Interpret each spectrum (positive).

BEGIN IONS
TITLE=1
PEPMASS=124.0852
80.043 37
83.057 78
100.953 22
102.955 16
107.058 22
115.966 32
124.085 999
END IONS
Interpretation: Likely inorganic or metal-containing ion. A better scan would help confirm this. RT = 619 s

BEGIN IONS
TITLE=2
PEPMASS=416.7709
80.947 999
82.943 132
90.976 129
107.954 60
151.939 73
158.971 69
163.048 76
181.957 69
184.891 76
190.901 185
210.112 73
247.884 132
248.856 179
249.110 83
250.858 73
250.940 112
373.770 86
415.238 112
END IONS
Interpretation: Likely inorganic or metal-containing ion. A better scan would help confirm this. RT = 814 s

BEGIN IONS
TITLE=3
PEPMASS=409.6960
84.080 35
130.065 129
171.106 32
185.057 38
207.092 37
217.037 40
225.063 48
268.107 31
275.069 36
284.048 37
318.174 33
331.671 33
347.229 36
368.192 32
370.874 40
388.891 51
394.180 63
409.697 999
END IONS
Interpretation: Low-mass fragments fit 130.065 C9H8N+, 84.080 C5H10N+. Often a marker: 130.065 (indole methylene), 84.080 (lysine or pipecolate immonium); isomers are possible. RT = 283 s

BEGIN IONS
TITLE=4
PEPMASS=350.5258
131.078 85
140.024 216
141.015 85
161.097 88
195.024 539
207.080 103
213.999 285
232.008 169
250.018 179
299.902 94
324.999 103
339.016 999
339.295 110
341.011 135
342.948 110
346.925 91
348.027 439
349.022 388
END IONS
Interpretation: Unassigned. RT = 371 s

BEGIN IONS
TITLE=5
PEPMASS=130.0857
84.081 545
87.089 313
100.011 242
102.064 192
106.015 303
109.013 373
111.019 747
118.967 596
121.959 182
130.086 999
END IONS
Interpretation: Ion C6H12NO2+, likely [M+H]+ of C6H11NO2; structure open. Some main peaks are unassigned, so the spectrum may be mixed. RT = 741 s

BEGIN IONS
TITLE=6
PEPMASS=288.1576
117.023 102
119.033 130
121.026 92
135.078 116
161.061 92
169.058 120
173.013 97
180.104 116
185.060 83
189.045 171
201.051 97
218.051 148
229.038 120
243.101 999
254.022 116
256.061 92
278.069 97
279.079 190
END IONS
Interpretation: Ion formula probably C17H22NO3+. A better scan would help confirm this. RT = 365 s

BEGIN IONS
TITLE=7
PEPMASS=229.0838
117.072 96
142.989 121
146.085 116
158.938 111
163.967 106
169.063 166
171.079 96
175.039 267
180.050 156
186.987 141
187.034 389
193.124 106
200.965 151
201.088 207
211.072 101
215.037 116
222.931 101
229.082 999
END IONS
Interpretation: Losses from the precursor: H2O to 211.072, CO to 201.088, C2H4O2 to 169.063. RT = 620 s

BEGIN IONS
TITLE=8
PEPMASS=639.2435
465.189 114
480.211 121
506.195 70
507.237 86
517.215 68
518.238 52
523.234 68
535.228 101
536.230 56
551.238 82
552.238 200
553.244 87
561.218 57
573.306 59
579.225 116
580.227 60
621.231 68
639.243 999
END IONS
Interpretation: Ion C35H35N4O8+, likely [M+H]+ of C35H34N4O8; structure open. A better scan would help confirm this. RT = 510 s.
Fragment ions: 480.211 C26H30N3O6+; 517.215 C33H29N2O4+; 552.238 C34H34NO6+ loss of CHN3O2; 561.218 C31H33N2O8+ loss of C4H2N2; 579.225 C33H31N4O6+ loss of C2H4O2; 621.231 C35H33N4O7+ loss of H2O; 639.243 C35H35N4O8+ precursor

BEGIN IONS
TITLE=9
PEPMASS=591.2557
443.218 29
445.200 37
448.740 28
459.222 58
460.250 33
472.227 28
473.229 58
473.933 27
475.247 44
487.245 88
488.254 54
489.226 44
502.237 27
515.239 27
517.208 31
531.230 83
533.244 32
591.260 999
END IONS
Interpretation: Ion formula probably C32H40NaO9+. RT = 591 s.
Fragment ions: 531.230 C30H36NaO7+ loss of C2H4O2; 591.260 C32H40NaO9+ precursor

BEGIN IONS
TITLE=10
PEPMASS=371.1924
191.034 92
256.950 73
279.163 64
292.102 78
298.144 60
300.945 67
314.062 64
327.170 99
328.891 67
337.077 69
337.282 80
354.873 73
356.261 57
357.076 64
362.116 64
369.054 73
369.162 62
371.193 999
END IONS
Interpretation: Ion formula C19H28N2NaO4+; adduct and structure open. Another ion of the same compound would help confirm this. RT = 285 s

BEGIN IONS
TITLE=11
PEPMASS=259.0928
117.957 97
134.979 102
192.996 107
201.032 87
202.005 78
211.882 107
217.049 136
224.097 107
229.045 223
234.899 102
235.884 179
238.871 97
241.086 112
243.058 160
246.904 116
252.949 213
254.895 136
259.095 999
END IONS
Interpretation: Ion formula probably C13H16NaO4+. A better scan would help confirm this. RT = 674 s

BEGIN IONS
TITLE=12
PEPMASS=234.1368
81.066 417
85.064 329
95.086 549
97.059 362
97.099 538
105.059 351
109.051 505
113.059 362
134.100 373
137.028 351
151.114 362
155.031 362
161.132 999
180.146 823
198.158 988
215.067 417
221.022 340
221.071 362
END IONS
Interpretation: Low-mass fragments fit 95.086 C7H11+. RT = 260 s

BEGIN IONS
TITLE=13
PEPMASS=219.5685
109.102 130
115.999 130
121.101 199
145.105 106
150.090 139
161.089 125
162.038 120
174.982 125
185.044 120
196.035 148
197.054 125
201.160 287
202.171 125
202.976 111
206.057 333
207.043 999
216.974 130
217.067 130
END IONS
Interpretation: No annotation. RT = 348 s

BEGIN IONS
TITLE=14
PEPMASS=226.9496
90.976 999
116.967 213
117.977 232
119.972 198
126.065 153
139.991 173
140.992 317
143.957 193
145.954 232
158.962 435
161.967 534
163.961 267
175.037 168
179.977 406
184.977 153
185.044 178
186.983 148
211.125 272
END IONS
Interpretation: Likely inorganic or metal-containing ion. A better scan would help confirm this. RT = 811 s

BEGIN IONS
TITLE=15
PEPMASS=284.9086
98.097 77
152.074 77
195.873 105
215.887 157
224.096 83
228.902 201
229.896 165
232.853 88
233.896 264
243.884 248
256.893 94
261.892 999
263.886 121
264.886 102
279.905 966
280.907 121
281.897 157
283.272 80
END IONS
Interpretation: Likely inorganic or metal-containing ion. A better scan would help confirm this. RT = 736 s

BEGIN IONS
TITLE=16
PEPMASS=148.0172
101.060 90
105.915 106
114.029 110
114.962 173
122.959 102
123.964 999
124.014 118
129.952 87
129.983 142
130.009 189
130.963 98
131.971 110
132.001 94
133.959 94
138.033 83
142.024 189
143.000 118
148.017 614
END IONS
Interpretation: Likely inorganic or metal-containing ion. A better scan would help confirm this. RT = 891 s

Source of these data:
Organism: Citrus sinensis
Acquired on: maXis 4G
Preparation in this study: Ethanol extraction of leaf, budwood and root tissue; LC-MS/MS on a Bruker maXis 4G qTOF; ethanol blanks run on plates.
This injection: setting: orchard grove; genotype: rootstock Cleopatra Mandarin; strain: Temple scion; material: Leaf; disease rating: 3; extract: ethanol
Project: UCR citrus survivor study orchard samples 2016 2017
